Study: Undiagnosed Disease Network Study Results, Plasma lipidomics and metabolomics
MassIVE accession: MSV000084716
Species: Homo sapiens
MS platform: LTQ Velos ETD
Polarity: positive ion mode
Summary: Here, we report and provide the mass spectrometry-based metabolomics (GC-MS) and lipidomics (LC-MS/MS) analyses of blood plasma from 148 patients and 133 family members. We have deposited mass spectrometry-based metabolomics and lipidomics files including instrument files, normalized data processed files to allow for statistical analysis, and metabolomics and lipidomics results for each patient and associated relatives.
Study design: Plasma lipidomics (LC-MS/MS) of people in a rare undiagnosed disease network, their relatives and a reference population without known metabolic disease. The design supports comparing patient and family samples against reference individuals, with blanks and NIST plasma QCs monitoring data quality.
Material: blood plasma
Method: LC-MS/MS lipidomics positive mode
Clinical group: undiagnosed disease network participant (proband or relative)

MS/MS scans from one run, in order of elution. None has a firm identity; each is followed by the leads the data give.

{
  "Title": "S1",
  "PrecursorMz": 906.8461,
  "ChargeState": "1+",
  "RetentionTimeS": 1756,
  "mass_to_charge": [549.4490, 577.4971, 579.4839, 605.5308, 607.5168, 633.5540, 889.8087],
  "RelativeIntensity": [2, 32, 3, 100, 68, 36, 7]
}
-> Best ion formula, uncertain: C57H112NO6+. Much of the strong signal is not assigned to this ion.

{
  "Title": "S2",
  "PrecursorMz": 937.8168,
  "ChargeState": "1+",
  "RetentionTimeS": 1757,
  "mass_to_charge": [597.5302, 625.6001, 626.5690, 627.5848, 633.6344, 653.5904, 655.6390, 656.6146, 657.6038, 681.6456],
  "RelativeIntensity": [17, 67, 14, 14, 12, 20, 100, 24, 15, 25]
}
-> Best ion formula, uncertain: C59H110NaO6+. A better scan would help confirm this.

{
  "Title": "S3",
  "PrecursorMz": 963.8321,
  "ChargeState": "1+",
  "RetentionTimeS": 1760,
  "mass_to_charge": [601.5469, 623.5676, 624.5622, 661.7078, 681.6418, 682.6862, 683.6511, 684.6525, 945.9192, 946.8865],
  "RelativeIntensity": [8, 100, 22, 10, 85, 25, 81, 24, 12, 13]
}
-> Ion formula C61H112NaO6+; adduct and structure open. A better scan would help confirm this.

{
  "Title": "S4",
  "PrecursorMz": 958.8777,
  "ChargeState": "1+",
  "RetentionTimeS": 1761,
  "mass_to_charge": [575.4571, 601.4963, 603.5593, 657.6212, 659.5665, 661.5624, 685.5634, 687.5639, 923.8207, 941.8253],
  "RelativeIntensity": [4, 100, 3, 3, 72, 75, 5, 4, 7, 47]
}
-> Best ion formula, uncertain: C61H116NO6+. Much of the strong signal is not assigned to this ion.

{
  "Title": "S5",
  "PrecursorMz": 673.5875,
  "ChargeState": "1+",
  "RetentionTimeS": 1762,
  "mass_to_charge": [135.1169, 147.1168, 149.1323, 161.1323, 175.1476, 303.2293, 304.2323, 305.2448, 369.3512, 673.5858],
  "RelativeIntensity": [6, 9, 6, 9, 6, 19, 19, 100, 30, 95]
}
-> A weak lead: CE 18:1, C45H78O2, [M+Na]+. Estimated probability 0.51.
Peaks: 135.1169 C10H15+; 147.1168 C11H15+; 149.1323 C11H17+; 161.1323 C12H17+; 175.1476 C13H19+; 303.2293 C18H32NaO2+; 305.2448 C18H34NaO2+; 369.3512 C27H45+; 673.5858 precursor

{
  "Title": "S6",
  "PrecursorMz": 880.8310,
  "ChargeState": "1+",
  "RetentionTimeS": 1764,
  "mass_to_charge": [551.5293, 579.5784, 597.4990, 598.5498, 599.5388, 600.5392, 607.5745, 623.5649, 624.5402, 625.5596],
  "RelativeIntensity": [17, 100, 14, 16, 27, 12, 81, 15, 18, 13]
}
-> Best ion formula, uncertain: C55H110NO6+.

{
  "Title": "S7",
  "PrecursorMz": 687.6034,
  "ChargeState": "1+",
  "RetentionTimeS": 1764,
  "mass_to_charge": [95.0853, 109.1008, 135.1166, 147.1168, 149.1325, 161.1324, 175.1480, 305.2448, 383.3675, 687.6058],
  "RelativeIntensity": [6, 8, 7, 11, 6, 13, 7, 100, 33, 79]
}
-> Likely SE 28:1/18:1, CCCCCCCCC=CCCCCCCCC(=O)OC1CCC2(C)C(=CCC3C2CCC2(C)C(C(C)CCC(C)C(C)C)CCC32)C1 or a close isomer (C46H80O2, [M+Na]+). Likely class: Steroids and steroid derivatives. Estimated probability 0.79.
Structure candidates for C46H80O2 [M+Na]+, most likely first: SE 28:1/18:1, CCCCCCCCC=CCCCCCCCC(=O)OC1CCC2(C)C(=CCC3C2CCC2(C)C(C(C)CCC(C)C(C)C)CCC32)C1: 0.30; CCCCCCCCC=CCCCCCCCC(=O)OC1CCC2(C)C(=CCC3C2CCC2(C)C(C(C)CCCC(C)CC)CCC32)C1: 0.03; none of these: 0.67
Peaks: 95.0853 C7H11+; 109.1008 C8H13+; 135.1166 C10H15+; 147.1168 C11H15+; 149.1325 C11H17+; 161.1324 C12H17+; 175.1480 C13H19+; 305.2448 C18H34NaO2+; 383.3675 C28H47+; 687.6058 precursor

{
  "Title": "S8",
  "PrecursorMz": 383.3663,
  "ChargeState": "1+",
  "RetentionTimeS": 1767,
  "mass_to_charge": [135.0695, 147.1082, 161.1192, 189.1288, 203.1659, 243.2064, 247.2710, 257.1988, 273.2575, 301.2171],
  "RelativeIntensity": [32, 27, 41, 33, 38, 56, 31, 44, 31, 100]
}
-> Ion formula C28H47+; adduct and structure open. A better scan would help confirm this. Much of the strong signal is not assigned to this ion.

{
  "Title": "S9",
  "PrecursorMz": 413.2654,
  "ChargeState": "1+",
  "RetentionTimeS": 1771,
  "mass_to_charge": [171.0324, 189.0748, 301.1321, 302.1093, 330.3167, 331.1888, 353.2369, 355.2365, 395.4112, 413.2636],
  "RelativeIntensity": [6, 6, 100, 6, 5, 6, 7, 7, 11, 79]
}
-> Best ion formula, uncertain: C24H38NaO4+. A better scan would help confirm this. Much of the strong signal is not assigned to this ion.

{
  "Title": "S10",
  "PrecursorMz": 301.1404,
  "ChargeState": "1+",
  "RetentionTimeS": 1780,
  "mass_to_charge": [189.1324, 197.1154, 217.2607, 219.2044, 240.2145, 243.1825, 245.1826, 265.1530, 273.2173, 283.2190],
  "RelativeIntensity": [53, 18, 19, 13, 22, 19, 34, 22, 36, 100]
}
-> Best ion formula, uncertain: C16H22NaO4+. A better scan would help confirm this. Much of the strong signal is not assigned to this ion.

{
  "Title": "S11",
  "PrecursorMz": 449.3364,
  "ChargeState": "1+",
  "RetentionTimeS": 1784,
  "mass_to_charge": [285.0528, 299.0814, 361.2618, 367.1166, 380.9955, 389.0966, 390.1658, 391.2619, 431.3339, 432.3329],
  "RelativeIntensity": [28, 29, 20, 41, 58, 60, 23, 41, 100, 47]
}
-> Best ion formula, uncertain: C26H45N2O4+. Much of the strong signal is not assigned to this ion.

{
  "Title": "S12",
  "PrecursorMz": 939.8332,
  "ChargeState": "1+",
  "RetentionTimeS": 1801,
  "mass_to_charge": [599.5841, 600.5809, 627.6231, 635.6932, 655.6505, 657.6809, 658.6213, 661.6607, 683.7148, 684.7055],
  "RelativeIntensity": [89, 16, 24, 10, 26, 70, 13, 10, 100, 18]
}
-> Best ion formula, uncertain: C61H111O6+. A better scan would help confirm this.

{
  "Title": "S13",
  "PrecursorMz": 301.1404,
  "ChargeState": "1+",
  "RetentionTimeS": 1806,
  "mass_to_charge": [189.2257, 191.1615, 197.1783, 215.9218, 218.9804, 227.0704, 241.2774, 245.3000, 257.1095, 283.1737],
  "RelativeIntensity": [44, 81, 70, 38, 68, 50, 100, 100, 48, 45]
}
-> Best ion formula, uncertain: C16H22NaO4+. A better scan would help confirm this. Much of the strong signal is not assigned to this ion.

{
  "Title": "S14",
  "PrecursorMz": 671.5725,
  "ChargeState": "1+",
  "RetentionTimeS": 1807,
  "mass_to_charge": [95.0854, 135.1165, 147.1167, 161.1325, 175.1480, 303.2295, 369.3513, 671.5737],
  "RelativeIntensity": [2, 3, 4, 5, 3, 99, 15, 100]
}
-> A weak lead: CE 18:2, C45H76O2, [M+Na]+. Estimated probability 0.58.
Peaks: 147.1167 C11H15+; 161.1325 C12H17+; 303.2295 C18H32NaO2+; 369.3513 C27H45+; 671.5737 precursor

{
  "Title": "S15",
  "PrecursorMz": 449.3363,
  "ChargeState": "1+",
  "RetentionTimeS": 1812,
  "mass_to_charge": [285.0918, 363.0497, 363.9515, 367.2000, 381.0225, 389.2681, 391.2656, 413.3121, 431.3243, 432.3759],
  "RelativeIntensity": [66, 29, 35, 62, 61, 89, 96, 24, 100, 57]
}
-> Best ion formula, uncertain: C26H45N2O4+. Much of the strong signal is not assigned to this ion.

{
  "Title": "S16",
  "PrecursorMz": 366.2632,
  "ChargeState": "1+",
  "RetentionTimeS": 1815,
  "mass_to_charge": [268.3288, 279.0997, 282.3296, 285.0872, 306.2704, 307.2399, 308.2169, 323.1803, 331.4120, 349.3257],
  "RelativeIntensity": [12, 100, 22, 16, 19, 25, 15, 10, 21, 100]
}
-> Best ion formula, uncertain: C21H36NO4+. A better scan would help confirm this. Much of the strong signal is not assigned to this ion.

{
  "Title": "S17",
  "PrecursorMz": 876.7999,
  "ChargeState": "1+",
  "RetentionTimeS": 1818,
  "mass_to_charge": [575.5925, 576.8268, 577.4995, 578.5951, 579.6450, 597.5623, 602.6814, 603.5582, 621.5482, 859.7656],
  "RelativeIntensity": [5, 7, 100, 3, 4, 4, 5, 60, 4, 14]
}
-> Ion formula C55H106NO6+; adduct and structure open. A better scan would help confirm this. Much of the strong signal is not assigned to this ion.

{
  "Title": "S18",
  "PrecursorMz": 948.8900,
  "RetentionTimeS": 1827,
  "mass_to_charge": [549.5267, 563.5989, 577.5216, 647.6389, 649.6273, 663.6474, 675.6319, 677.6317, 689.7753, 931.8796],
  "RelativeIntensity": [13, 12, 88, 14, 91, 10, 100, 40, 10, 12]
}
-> Best ion formula, uncertain: C60H118NO6+.

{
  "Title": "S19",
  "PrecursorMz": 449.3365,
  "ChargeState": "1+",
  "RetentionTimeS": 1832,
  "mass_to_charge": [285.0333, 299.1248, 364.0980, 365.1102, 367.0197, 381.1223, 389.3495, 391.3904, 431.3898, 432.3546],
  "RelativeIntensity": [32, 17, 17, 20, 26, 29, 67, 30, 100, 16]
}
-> Best ion formula, uncertain: C26H45N2O4+. A better scan would help confirm this. Much of the strong signal is not assigned to this ion.

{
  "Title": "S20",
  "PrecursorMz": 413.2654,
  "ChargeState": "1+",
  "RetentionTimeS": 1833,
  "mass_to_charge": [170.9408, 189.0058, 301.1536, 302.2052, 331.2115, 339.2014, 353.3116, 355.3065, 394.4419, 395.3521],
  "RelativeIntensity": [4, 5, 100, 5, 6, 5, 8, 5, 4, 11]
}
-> Best ion formula, uncertain: C24H38NaO4+. A better scan would help confirm this. Much of the strong signal is not assigned to this ion.

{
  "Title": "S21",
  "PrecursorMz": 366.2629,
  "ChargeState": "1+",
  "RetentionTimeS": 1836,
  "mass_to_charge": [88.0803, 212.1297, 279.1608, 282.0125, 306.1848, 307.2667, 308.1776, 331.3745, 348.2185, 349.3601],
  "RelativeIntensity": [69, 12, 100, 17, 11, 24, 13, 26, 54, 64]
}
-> Best ion formula, uncertain: C21H36NO4+. A better scan would help confirm this. Much of the strong signal is not assigned to this ion.

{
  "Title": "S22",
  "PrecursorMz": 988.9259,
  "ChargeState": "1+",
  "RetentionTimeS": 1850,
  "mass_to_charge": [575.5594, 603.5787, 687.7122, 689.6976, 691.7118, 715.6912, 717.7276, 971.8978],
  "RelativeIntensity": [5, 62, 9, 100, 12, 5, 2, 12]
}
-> Best ion formula, uncertain: C63H122NO6+.

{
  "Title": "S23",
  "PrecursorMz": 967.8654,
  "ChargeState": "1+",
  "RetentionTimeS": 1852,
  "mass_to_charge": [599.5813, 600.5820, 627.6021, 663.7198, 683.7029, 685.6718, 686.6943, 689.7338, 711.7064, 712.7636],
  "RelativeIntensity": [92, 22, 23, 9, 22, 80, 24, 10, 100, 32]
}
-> Best ion formula, uncertain: C63H115O6+. A better scan would help confirm this.

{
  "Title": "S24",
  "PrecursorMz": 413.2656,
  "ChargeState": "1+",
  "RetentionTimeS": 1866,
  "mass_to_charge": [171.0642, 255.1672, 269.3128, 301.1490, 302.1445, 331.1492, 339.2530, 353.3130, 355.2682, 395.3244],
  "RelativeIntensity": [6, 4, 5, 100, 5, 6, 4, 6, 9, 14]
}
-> Best ion formula, uncertain: C24H38NaO4+. A better scan would help confirm this. Much of the strong signal is not assigned to this ion.

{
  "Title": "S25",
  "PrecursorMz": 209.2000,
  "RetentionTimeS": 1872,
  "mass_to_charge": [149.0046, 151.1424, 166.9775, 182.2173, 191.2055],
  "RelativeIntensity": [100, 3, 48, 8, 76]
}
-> Likely siloxane background ion. A better scan would help confirm this. Estimated probability 0.90.

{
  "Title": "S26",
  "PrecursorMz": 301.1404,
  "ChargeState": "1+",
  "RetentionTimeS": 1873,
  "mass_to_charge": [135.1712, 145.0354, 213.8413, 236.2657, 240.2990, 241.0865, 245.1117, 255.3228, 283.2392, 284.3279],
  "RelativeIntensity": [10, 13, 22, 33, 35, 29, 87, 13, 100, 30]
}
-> Best ion formula, uncertain: C16H22NaO4+. A better scan would help confirm this. Much of the strong signal is not assigned to this ion.

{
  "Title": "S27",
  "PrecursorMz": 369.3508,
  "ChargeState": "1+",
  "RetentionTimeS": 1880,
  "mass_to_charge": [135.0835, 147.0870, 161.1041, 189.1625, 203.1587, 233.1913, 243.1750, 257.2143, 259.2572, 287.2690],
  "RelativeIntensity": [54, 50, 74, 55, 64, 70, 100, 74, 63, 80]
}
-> Best ion formula, uncertain: C27H45+. A better scan would help confirm this. Much of the strong signal is not assigned to this ion.

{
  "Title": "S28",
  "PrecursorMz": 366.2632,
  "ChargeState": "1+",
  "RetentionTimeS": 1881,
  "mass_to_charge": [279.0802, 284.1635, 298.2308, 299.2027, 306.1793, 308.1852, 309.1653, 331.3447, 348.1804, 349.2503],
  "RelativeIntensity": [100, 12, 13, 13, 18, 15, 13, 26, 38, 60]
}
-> Best ion formula, uncertain: C21H36NO4+. Much of the strong signal is not assigned to this ion.

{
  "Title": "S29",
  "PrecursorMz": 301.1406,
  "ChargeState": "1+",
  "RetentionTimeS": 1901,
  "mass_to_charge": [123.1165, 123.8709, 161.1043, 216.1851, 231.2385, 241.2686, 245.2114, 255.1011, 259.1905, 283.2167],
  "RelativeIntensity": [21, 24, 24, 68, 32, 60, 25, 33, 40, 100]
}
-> Best ion formula, uncertain: C16H22NaO4+. A better scan would help confirm this. Much of the strong signal is not assigned to this ion.

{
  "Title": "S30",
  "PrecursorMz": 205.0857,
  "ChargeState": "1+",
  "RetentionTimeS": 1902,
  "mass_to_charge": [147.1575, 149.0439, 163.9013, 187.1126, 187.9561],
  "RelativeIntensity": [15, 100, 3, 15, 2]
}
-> Best ion formula, uncertain: C12H13O3+. A better scan would help confirm this. Much of the strong signal is not assigned to this ion.

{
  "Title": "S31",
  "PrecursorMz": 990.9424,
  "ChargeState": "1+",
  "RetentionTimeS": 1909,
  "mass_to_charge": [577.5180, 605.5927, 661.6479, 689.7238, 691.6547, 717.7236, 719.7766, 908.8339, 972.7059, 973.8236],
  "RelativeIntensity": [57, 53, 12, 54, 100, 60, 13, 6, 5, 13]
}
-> Best ion formula, uncertain: C63H124NO6+.

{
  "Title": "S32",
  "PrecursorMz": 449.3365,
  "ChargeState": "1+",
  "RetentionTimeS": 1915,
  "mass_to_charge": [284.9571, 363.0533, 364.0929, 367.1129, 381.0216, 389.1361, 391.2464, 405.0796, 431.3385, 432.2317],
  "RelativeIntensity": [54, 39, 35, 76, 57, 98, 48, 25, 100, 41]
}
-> Best ion formula, uncertain: C26H45N2O4+. A better scan would help confirm this. Much of the strong signal is not assigned to this ion.

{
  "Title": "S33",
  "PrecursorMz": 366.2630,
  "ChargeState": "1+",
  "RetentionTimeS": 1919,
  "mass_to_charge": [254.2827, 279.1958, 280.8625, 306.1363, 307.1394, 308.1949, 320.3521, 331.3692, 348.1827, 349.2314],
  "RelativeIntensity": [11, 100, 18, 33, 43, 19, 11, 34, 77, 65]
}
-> Best ion formula, uncertain: C21H36NO4+. Much of the strong signal is not assigned to this ion.

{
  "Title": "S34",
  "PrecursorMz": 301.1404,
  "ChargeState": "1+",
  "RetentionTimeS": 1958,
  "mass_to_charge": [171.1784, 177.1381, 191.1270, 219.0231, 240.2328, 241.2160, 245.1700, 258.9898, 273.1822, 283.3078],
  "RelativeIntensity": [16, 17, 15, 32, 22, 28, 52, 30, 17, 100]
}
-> Best ion formula, uncertain: C16H22NaO4+. A better scan would help confirm this. Much of the strong signal is not assigned to this ion.
